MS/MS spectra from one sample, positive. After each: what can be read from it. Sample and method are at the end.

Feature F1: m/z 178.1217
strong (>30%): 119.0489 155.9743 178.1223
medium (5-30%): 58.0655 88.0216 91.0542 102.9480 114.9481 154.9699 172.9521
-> Precursor loses C3H9N to 119.0489. Ion formula C11H16NO+; adduct and structure open. Retention time: 204 s.

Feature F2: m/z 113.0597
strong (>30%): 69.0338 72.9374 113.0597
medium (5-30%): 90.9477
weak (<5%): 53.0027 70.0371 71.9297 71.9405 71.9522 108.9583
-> [M+H-H2O]+ of C6H10O3; best candidate, uncertain: (Hydroxyethyl)methacrylate, C=C(C)C(=O)OCCO. (p = 0.70). Retention time: 294 s.
Ranked candidates for C6H10O3 [M+H-H2O]+: (Hydroxyethyl)methacrylate, C=C(C)C(=O)OCCO (0.70); none of these (0.30)

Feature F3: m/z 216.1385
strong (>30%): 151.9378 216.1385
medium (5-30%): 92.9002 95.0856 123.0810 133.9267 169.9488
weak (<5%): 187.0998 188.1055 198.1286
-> Reads as inorganic or metal-containing ion. (p = 0.80). Retention time: 311 s.

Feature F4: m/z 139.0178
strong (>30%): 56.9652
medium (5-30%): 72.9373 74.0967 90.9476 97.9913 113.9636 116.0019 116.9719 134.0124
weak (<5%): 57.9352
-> Reads as inorganic or metal-containing ion. (p = 0.80). Retention time: 364 s.

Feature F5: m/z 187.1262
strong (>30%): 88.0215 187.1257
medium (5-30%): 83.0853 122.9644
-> [M+H]+ of C9H18N2S; best candidate, uncertain: 3-cyclohexyl-1,1-dimethylthiourea, CN(C)C(=S)NC1CCCCC1. (p = 0.62). Retention time: 409 s.
Ranked candidates for C9H18N2S [M+H]+: 3-cyclohexyl-1,1-dimethylthiourea, CN(C)C(=S)NC1CCCCC1 (0.62); none of these (0.38)

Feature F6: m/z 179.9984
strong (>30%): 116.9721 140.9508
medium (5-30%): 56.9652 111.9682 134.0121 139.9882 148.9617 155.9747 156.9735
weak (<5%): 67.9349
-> Reads as inorganic or metal-containing ion. (p = 0.65). Retention time: 744 s.

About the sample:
Source: Rattus norvegicus
Mass spectrometer: Q Exactive
Preparation in this study: Plasma extracted with methanol-water (4:1); reverse-phase C18 LC-MS/MS, positive electrospray, Q Exactive.
Strain: Sprague-Dawley
Light cycle: normal light-dark
Latitude and longitude as deposited: 40.10 N, 102.50 W
Extract: methanol-water (4:1)
Treatment: control diet
Time: day 60
Material: blood plasma
Method: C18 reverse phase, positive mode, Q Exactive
Title: ONR Primary - Rat - plasma
Repository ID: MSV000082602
